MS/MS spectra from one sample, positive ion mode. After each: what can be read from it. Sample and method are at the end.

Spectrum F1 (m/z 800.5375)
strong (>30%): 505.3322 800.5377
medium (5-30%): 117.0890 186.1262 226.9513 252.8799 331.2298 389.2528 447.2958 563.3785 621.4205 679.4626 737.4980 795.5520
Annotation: Formula: undetermined. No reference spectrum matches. RT 8.8 min.

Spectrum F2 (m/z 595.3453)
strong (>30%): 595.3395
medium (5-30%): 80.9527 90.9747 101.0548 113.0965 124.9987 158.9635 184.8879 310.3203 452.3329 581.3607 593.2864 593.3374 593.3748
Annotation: Ion formula probably C30H52NaO10+. This ion alone may not settle the call. RT 7.9 min.

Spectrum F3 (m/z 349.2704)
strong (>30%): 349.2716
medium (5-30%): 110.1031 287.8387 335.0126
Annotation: Ion formula probably C20H38NaO3+. This ion alone may not settle the call. RT 7.7 min.

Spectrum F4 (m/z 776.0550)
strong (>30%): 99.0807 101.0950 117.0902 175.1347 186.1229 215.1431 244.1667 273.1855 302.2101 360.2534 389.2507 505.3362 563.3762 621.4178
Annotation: Small ions: 99.0807 C6H11O+. Formula: undetermined. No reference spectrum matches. RT 8.6 min.

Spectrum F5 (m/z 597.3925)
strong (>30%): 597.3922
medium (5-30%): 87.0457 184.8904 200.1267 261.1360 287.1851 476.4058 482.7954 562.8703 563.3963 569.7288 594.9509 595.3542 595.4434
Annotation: Ion formula probably C40H53O4+. A better scan would help confirm this. RT 7.7 min.

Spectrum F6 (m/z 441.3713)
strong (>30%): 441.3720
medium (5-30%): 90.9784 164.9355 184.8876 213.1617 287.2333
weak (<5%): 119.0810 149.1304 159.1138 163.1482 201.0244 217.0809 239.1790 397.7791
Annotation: Ion formula probably C30H49O2+. A better scan would help confirm this. RT 8.0 min.

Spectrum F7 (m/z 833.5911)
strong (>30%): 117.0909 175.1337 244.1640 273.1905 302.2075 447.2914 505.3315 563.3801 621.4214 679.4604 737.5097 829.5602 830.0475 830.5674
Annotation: Small ions: 117.0909 C6H13O2+. Formula: undetermined. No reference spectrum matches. RT 8.9 min.

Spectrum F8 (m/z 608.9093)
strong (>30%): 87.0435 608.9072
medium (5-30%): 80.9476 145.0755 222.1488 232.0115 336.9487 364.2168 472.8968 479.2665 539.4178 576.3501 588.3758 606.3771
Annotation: Small ions: 145.0755 C9H9N2+, 87.0435 C4H7O2+. Formula: undetermined. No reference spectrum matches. RT 8.0 min.

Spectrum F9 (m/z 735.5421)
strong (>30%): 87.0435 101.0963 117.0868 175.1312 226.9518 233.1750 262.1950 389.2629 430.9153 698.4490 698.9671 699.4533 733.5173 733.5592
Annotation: Small ions: 101.0963 C6H13O+, 87.0435 C4H7O2+. Formula: undetermined. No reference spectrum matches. RT 8.4 min.

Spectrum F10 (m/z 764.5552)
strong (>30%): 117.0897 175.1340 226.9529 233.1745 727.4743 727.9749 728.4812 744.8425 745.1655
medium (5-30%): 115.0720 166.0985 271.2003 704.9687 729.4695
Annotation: Ion formula probably C44H79NO7P+. A better scan would help confirm this. Some main peaks are unassigned, so the spectrum may be mixed. RT 8.6 min.

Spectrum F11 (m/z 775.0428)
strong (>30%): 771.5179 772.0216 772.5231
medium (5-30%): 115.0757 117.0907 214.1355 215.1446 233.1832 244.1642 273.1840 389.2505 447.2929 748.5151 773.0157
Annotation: Small ions: 117.0907 C6H13O2+, 115.0757 C6H11O2+. Formula: undetermined. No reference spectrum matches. RT 8.6 min.

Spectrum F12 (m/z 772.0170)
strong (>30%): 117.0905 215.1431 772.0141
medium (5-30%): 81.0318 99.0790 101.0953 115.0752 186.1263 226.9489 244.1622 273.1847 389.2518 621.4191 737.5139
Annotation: Small ions: 117.0905 C6H13O2+, 115.0752 C6H11O2+. Formula: undetermined. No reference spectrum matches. RT 8.6 min.

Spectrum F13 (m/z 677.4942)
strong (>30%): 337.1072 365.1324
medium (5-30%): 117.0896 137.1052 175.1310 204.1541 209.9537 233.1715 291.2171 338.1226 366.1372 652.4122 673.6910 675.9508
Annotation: Ion formula probably C40H69O8+. A better scan would help confirm this. RT 8.0 min.

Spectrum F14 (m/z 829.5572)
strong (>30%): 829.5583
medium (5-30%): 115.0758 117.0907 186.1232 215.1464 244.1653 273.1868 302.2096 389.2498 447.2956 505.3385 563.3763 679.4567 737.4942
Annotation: Small ions: 117.0907 C6H13O2+. Formula: undetermined. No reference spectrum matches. RT 9.0 min.

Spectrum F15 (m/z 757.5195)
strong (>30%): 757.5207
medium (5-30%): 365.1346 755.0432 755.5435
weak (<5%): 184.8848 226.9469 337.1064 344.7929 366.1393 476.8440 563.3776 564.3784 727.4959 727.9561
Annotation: Ion formula probably C41H75NO9P+. The selected precursor is its M+1 isotope peak. RT 8.3 min.

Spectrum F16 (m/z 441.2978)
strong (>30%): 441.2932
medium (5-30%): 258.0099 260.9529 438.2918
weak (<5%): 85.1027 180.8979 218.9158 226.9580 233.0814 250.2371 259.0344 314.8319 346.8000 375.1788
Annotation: Ion formula probably C26H42NaO4+. A better scan would help confirm this. RT 8.7 min.

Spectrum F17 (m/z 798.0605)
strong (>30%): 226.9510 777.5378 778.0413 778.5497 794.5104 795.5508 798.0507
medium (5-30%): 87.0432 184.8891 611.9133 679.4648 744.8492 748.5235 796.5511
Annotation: Small ions: 87.0432 C4H7O2+. Formula: undetermined. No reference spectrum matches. RT 8.8 min.

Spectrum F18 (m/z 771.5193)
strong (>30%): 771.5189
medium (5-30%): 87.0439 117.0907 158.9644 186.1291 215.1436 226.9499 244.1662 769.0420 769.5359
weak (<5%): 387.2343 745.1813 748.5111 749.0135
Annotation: Small ions: 117.0907 C6H13O2+, 87.0439 C4H7O2+. Formula: undetermined. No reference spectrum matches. RT 8.6 min.

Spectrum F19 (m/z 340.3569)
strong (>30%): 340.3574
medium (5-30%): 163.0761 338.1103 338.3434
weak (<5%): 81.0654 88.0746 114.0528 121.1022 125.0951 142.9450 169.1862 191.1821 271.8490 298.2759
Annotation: Ion formula C22H46NO+; adduct and structure open. A better scan would help confirm this. RT 8.6 min.

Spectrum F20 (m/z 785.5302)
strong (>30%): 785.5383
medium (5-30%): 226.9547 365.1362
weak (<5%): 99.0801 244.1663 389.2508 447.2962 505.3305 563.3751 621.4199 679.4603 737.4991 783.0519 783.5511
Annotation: Small ions: 99.0801 C6H11O+. Formula: undetermined. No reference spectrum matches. RT 8.6 min.

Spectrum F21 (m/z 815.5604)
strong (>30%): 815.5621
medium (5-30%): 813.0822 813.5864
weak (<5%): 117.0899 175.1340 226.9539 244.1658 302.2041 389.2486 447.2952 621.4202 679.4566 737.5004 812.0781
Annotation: Ion formula probably C42H82NNaO10P+. The selected precursor is its M+1 isotope peak. RT 8.7 min.

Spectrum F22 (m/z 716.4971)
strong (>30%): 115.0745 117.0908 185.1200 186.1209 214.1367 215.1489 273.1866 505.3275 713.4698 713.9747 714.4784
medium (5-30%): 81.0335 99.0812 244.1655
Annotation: Small ions: 117.0908 C6H13O2+, 81.0335 C5H5O+. Formula: undetermined. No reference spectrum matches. RT 8.3 min.

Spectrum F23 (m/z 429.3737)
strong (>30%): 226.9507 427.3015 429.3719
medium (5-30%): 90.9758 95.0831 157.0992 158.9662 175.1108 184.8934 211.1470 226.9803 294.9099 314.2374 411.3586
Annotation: Ion formula C29H49O2+; adduct and structure open. A better scan would help confirm this. Some main peaks are unassigned, so the spectrum may be mixed. RT 8.5 min.

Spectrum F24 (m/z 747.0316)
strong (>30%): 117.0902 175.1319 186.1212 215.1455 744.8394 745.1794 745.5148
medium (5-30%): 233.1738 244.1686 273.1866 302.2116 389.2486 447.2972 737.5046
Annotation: Formula: undetermined. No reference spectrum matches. RT 8.4 min.

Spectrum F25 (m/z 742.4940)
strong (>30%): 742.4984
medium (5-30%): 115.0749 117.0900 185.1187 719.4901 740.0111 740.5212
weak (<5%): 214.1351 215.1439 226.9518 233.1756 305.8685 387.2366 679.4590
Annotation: Small ions: 115.0749 C6H11O2+. Formula: undetermined. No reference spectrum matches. RT 8.5 min.

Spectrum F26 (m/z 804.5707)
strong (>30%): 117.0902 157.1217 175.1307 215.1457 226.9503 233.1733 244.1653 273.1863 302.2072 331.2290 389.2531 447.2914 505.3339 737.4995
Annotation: Small ions: 157.1217 C9H17O2+. Formula: undetermined. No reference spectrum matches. RT 8.7 min.

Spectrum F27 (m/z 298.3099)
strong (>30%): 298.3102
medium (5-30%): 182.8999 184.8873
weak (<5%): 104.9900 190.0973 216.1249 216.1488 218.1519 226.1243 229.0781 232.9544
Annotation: Ion formula probably C19H40NO+. RT 8.2 min.

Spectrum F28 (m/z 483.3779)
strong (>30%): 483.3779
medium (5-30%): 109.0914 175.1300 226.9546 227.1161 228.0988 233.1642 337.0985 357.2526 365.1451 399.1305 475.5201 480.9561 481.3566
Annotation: Ion formula probably C30H52NaO3+. A better scan would help confirm this. RT 7.7 min.

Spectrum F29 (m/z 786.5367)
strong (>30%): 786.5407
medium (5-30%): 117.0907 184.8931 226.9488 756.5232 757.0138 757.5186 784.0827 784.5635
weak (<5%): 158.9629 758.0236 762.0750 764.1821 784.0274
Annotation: Ion formula probably C44H78NNaO7P+. This ion alone may not settle the call. RT 8.5 min.

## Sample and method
Organism: Homo sapiens
Mass spectrometer: maXis
Preparation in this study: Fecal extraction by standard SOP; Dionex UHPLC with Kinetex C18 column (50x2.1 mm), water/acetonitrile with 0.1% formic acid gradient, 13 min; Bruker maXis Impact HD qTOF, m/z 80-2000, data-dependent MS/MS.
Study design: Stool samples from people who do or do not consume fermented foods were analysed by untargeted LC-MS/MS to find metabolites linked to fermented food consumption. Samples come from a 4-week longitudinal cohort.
Material: feces
Dataset: Danone fermentation study
